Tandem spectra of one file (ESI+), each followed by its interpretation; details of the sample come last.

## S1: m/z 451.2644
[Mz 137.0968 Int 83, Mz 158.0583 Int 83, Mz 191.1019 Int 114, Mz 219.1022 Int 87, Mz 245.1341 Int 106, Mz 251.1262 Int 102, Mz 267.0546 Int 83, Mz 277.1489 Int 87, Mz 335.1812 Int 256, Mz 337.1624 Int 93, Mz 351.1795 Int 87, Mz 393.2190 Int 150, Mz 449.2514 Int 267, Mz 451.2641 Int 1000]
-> Low-mass fragments fit 137.0968 C9H13O+. tR 3.8 min.

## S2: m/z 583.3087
[Mz 107.0849 Int 66 C8H11+, Mz 125.0962 Int 74 C8H13O+, Mz 137.0959 Int 66 C9H13O+, Mz 171.1026 Int 78 C9H15O3+, Mz 197.0777 Int 106 C8H14NaO4+, Mz 211.0951 Int 84 C9H16NaO4+, Mz 227.1232 Int 91, Mz 228.1321 Int 74, Mz 245.1389 Int 74 C12H21O5+, Mz 395.2016 Int 338 C19H32NaO7+, Mz 397.2124 Int 84, Mz 409.2201 Int 189, Mz 581.3356 Int 79, Mz 583.3077 Int 1000 precursor]
-> Best ion formula, uncertain: C28H48NaO11+. tR 5.0 min.

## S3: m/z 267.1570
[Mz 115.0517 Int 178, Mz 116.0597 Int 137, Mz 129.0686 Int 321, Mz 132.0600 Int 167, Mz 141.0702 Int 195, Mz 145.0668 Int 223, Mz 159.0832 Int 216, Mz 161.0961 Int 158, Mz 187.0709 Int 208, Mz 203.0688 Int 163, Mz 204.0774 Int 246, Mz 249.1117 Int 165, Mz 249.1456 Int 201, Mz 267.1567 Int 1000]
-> Best ion formula, uncertain: C13H24NaO4+. tR 2.8 min.

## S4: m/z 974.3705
[Mz 115.0400 Int 82 C5H7O3+, Mz 133.0502 Int 158 C5H9O4+, Mz 185.0801 Int 1000 C9H13O4+, Mz 186.0849 Int 148, Mz 194.0569 Int 105 C10H10O4+•, Mz 209.0813 Int 209 C11H13O4+, Mz 227.0919 Int 281 C11H15O5+, Mz 251.0877 Int 85, Mz 281.1039 Int 212 C14H17O6+, Mz 299.1112 Int 116 C14H19O7+, Mz 317.1240 Int 179 C14H21O8+, Mz 347.1353 Int 101 C15H23O9+, Mz 498.1482 Int 103, Mz 501.1594 Int 234 C22H29O13+]
-> Best ion formula, uncertain: C40H64NO26+. tR 2.3 min.

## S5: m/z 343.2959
[Mz 83.0518 Int 55, Mz 98.9841 Int 112, Mz 99.0796 Int 50 C6H11O+, Mz 109.1019 Int 56 C8H13+, Mz 133.0972 Int 53 C5H13N2O2+, Mz 149.1274 Int 50, Mz 183.1726 Int 97, Mz 193.0803 Int 53, Mz 199.0081 Int 65, Mz 210.1008 Int 55, Mz 233.0702 Int 50, Mz 240.2312 Int 1000 C15H30NO+, Mz 241.2363 Int 135, Mz 242.2398 Int 48]
-> Composition C19H39N2O3+; not identified further. Class: Carboxylic acids and derivatives. This scan alone may not settle the call. tR 4.9 min.

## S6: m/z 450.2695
[Mz 97.1001 Int 185, Mz 107.0843 Int 144, Mz 125.0975 Int 502, Mz 126.1005 Int 103, Mz 153.0898 Int 119, Mz 171.1020 Int 265 C9H15O3+, Mz 189.1114 Int 535 C9H17O4+, Mz 190.1135 Int 87, Mz 227.1270 Int 760 C12H19O4+, Mz 245.1385 Int 1000 C12H21O5+, Mz 246.1438 Int 175, Mz 397.2241 Int 188 C21H33O7+ (loss of 2 H2O + NH3), Mz 415.2328 Int 111 C21H35O8+ (loss of H2O + NH3), Mz 450.2655 Int 92 precursor]
-> Best ion formula, uncertain: C21H40NO9+. tR 4.3 min.

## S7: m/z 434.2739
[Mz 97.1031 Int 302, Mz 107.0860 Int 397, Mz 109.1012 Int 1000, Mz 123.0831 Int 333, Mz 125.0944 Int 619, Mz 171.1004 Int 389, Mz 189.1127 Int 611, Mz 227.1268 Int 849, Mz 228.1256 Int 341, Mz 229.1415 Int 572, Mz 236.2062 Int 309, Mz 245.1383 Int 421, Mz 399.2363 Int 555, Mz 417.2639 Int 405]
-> Mass differences fit H2O + NH3 to 399.2363. Low-mass fragments fit 109.1012 C8H13+, 107.0860 C8H11+. tR 4.7 min.

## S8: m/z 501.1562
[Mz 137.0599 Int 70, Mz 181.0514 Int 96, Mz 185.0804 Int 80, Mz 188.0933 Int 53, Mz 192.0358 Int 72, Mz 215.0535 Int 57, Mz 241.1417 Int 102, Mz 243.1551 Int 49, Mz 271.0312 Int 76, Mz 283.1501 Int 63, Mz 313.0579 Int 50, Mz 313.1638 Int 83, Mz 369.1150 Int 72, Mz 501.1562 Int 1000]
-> Best ion formula, uncertain: C20H30NaO13+. This scan alone may not settle the call. tR 2.2 min.

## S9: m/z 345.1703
[Mz 85.0272 Int 59, Mz 95.0829 Int 60, Mz 121.1048 Int 103, Mz 137.0214 Int 56, Mz 137.0592 Int 126 C8H9O2+, Mz 138.0316 Int 67, Mz 140.0456 Int 146, Mz 149.0959 Int 57 C10H13O+, Mz 175.0803 Int 71, Mz 177.0902 Int 123 C11H13O2+, Mz 181.0499 Int 1000 C9H9O4+, Mz 181.0792 Int 65, Mz 182.0527 Int 135, Mz 185.0524 Int 61]
-> Likely formula C20H24O5 ([M+H]+, ion C20H25O5+). tR 2.9 min.

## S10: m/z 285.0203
[Mz 91.0543 Int 70 C7H7+, Mz 92.0501 Int 298 C6H6N+, Mz 93.0727 Int 62, Mz 95.0899 Int 61, Mz 107.0827 Int 67, Mz 108.0447 Int 1000 C6H6NO+, Mz 109.0488 Int 108, Mz 110.0604 Int 78 C6H8NO+, Mz 130.0162 Int 77 C4H5ClN3+, Mz 154.1025 Int 62, Mz 156.0101 Int 345 C4H4N4OS+•, Mz 157.0185 Int 72 C4H5N4OS+, Mz 167.0724 Int 70, Mz 230.8984 Int 67]
-> Tentatively Sulfachloropyridazine, Nc1ccc(S(=O)(=O)Nc2ccc(Cl)nn2)cc1 (C10H9ClN4O2S, [M+H]+). tR 2.6 min.
Possible structures for C10H9ClN4O2S [M+H]+ (probability): Sulfachloropyridazine, Nc1ccc(S(=O)(=O)Nc2ccc(Cl)nn2)cc1 0.56; Sulfaclozine, Nc1ccc(S(=O)(=O)Nc2cncc(Cl)n2)cc1 0.18; something else 0.26

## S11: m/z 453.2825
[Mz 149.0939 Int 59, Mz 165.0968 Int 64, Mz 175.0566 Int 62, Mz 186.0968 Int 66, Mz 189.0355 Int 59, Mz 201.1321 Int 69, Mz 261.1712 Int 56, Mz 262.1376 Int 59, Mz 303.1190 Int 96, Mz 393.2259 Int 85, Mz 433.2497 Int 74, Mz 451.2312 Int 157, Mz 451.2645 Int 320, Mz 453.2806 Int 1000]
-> Best ion formula, uncertain: C23H42NaO7+. The call may need more than this one scan. tR 3.4 min.

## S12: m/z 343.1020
[Mz 109.0634 Int 66, Mz 123.0082 Int 66, Mz 125.0969 Int 71 C8H13O+, Mz 133.0720 Int 69, Mz 137.0611 Int 138, Mz 140.0476 Int 187 C7H8O3+•, Mz 175.0739 Int 84, Mz 177.0880 Int 113, Mz 181.0487 Int 1000 C9H9O4+, Mz 182.0497 Int 77, Mz 191.0336 Int 77 C10H7O4+, Mz 196.1027 Int 69, Mz 267.1555 Int 79, Mz 341.1927 Int 106]
-> Best ion formula, uncertain: C15H19O9+. tR 2.9 min.

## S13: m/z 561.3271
[Mz 125.0959 Int 567 C8H13O+, Mz 139.0779 Int 300, Mz 157.0869 Int 346 C8H13O3+, Mz 171.0987 Int 364, Mz 175.0962 Int 505 C8H15O4+, Mz 189.1118 Int 1000 C9H17O4+, Mz 227.1280 Int 834 C12H19O4+, Mz 245.1412 Int 527, Mz 355.2141 Int 478, Mz 369.2284 Int 423 C20H33O6+, Mz 373.2227 Int 475 C19H33O7+, Mz 387.2401 Int 579 C20H35O7+, Mz 401.2180 Int 364 C20H33O8+, Mz 543.3170 Int 317 C28H47O10+ (loss of H2O)]
-> Best ion formula, uncertain: C28H49O11+. tR 5.0 min.

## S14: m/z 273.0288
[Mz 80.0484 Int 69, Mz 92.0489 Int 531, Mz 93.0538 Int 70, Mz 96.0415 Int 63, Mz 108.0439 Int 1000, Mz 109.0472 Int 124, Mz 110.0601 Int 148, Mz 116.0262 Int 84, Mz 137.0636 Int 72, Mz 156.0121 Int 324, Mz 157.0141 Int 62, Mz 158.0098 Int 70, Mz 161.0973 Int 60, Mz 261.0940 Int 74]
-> Low-mass fragments fit 92.0489 C6H6N+. Formula candidates: C8H9N4O5S+ (68% of fragment height). tR 2.4 min.

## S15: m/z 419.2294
[Mz 97.1010 Int 365 C7H13+, Mz 111.0788 Int 187, Mz 125.0957 Int 625 C8H13O+, Mz 135.0798 Int 175 C9H11O+, Mz 157.0870 Int 243 C8H13O3+, Mz 171.1007 Int 318 C9H15O3+, Mz 175.0958 Int 227 C8H15O4+, Mz 189.1126 Int 491 C9H17O4+, Mz 213.1128 Int 638 C11H17O4+, Mz 217.1428 Int 350 C11H21O4+, Mz 227.1280 Int 1000 C12H19O4+, Mz 231.1224 Int 358 C11H19O5+, Mz 245.1390 Int 479 C12H21O5+, Mz 383.2072 Int 155 C20H31O7+ (loss of 2 H2O)]
-> Best ion formula, uncertain: C20H35O9+. tR 4.1 min.

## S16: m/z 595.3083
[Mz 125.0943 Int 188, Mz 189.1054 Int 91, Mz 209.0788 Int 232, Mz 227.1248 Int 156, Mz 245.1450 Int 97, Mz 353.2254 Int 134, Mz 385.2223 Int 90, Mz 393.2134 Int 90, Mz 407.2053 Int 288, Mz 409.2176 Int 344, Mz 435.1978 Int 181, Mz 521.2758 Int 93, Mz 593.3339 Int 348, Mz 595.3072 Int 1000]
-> No annotation. tR 5.0 min.

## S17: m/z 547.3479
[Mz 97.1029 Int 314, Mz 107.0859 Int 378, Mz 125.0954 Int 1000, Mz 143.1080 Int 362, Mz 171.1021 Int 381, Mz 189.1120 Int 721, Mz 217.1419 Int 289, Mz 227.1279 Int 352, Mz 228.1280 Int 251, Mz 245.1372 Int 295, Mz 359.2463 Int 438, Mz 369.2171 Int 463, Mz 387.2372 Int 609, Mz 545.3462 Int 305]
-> Low-mass fragments fit 171.1021 C9H15O3+, 107.0859 C8H11+. tR 5.0 min.

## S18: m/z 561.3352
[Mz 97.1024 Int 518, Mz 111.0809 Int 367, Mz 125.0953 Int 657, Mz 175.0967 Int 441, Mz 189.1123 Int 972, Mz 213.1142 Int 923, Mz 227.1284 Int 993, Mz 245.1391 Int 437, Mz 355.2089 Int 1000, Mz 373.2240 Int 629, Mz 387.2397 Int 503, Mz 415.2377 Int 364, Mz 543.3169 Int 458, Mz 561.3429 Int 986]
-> Low-mass fragments fit 111.0809 C7H11O+. tR 4.9 min.

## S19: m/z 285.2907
[Mz 86.0955 Int 67 C5H12N+, Mz 97.0642 Int 55 C6H9O+, Mz 99.0798 Int 59 C6H11O+, Mz 121.1050 Int 57, Mz 123.0424 Int 57, Mz 131.0810 Int 62, Mz 149.0138 Int 62, Mz 183.1728 Int 150, Mz 191.0219 Int 60, Mz 200.9968 Int 57, Mz 225.0836 Int 54, Mz 240.2327 Int 1000 C15H30NO+ (loss of C2H7N), Mz 241.2351 Int 262, Mz 266.7982 Int 55]
-> Best ion formula, uncertain: C17H37N2O+. tR 4.7 min.
Possible structures for C17H36N2O [M+H]+ (probability): N-[3-(Dimethylamino)propyl]dodecanamide, CCCCCCCCCCCC(=O)NCCCN(C)C 0.13; N-[2-(dimethylamino)ethyl]tridecanamide, CCCCCCCCCCCCC(=O)NCCN(C)C 0.12; N-[3-(ethylamino)propyl]dodecanamide, CCCCCCCCCCCC(=O)NCCCNCC 0.08; something else 0.67

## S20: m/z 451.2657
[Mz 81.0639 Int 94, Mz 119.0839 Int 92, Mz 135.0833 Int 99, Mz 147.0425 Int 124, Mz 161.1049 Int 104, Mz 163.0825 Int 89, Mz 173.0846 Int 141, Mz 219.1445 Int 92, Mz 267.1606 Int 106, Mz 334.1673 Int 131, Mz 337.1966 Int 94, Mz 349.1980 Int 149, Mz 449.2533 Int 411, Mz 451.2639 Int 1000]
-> Not annotated. tR 4.2 min.

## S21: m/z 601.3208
[Mz 123.0799 Int 356 C8H11O+, Mz 125.0957 Int 360 C8H13O+, Mz 141.0919 Int 151 C8H13O2+, Mz 153.0904 Int 205 C9H13O2+, Mz 171.1033 Int 171, Mz 187.0972 Int 209 C9H15O4+, Mz 189.1118 Int 435 C9H17O4+, Mz 227.1266 Int 1000 C12H19O4+, Mz 228.1295 Int 212, Mz 245.1382 Int 149 C12H21O5+, Mz 395.2149 Int 142, Mz 397.2180 Int 216, Mz 413.2162 Int 421 C21H33O8+, Mz 583.3081 Int 200 C30H47O11+ (loss of H2O)]
-> Best ion formula, uncertain: C30H49O12+. tR 5.1 min.

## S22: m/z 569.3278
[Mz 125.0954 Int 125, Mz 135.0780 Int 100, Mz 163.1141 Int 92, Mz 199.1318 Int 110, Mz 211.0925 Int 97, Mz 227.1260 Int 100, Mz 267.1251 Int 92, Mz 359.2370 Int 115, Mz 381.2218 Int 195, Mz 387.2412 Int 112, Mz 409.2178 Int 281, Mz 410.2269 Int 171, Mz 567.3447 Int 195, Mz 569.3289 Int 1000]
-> Best ion formula, uncertain: C28H50NaO10+. Another ion of the same compound would help confirm this. tR 5.0 min.

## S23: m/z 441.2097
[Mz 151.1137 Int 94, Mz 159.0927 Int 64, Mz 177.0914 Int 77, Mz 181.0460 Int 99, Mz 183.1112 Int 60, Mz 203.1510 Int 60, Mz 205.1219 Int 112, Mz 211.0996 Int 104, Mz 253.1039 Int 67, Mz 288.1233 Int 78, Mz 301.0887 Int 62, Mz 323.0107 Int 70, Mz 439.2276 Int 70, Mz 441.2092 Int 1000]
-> Best ion formula, uncertain: C20H34NaO9+. Another ion of the same compound would help confirm this. tR 4.1 min.

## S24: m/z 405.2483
[Mz 97.1010 Int 529 C7H13+, Mz 98.1024 Int 110, Mz 107.0844 Int 259, Mz 109.0996 Int 109, Mz 125.0955 Int 1000 C8H13O+, Mz 135.0794 Int 135, Mz 153.0907 Int 148 C9H13O2+, Mz 171.1014 Int 263 C9H15O3+, Mz 189.1124 Int 640 C9H17O4+, Mz 217.1436 Int 841 C11H21O4+, Mz 227.1276 Int 740 C12H19O4+, Mz 245.1379 Int 724 C12H21O5+, Mz 369.2237 Int 307, Mz 387.2352 Int 428]
-> Best ion formula, uncertain: C20H37O8+. tR 4.2 min.

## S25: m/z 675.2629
[Mz 109.0289 Int 57 C6H5O2+, Mz 137.0578 Int 199, Mz 140.0469 Int 48, Mz 149.0576 Int 59, Mz 151.0388 Int 628 C8H7O3+, Mz 152.0425 Int 55, Mz 169.0495 Int 164 C8H9O4+, Mz 181.0500 Int 1000 C9H9O4+, Mz 182.0549 Int 144, Mz 199.0589 Int 137, Mz 295.0829 Int 108 C14H15O7+, Mz 313.0940 Int 89 C14H17O8+, Mz 325.0931 Int 51 C15H17O8+, Mz 343.1066 Int 61]
-> Tentatively COc1cc(CC(CO)C(CO)Cc2ccc(OC3OC(COC(=O)c4ccc(O)c(OC)c4)C(O)C(O)C3O)c(OC)c2)ccc1O or a related isomer (C34H42O14, [M+H]+). tR 3.5 min.
Possible structures for C34H42O14 [M+H]+ (probability): COc1cc(CC(CO)C(CO)Cc2ccc(OC3OC(COC(=O)c4ccc(O)c(OC)c4)C(O)C(O)C3O)c(OC)c2)ccc1O 0.55; something else 0.45

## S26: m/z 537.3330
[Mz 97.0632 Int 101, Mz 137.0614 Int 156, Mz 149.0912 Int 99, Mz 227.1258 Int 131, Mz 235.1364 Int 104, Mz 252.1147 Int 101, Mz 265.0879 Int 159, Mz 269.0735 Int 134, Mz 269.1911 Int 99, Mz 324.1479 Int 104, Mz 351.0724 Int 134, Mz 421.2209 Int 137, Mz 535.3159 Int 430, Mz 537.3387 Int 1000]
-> Low-mass fragments fit 149.0912 C5H13N2O3+. tR 3.8 min.

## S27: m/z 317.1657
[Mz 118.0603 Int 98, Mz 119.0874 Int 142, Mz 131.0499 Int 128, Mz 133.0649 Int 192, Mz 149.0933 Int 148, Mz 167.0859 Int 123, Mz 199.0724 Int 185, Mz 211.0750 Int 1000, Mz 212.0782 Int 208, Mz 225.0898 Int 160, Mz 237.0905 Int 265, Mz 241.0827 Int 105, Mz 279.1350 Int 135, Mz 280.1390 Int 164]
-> Formula candidates: C19H26O2P+ (37% of fragment height). tR 3.4 min.

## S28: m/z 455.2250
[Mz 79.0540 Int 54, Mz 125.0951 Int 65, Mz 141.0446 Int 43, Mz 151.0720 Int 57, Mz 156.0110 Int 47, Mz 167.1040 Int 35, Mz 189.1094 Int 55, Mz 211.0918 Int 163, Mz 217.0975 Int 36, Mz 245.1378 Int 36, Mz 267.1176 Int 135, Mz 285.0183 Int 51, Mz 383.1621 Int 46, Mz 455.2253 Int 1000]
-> Best ion formula, uncertain: C21H36NaO9+. This scan alone may not settle the call. tR 4.3 min.

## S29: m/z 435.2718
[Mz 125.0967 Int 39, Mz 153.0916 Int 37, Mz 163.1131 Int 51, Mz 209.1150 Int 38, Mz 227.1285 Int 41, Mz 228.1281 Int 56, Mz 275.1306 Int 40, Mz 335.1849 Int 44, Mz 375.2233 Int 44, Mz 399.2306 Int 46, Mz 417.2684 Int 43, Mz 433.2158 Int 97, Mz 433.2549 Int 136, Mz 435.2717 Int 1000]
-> Low-mass fragments fit 125.0967 C8H13O+. tR 4.5 min.

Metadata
Organism or sample type: Homo sapiens
Acquired on: maXis
Sample: extract: methanol 100%; clinical group: transplant recipients, chronic illness; material: hand skin swab; side: Right; method: reverse phase C18, ESI positive, maXis Impact HD; treatment: immunosuppressant therapy after organ transplant; time: lab visit
Project: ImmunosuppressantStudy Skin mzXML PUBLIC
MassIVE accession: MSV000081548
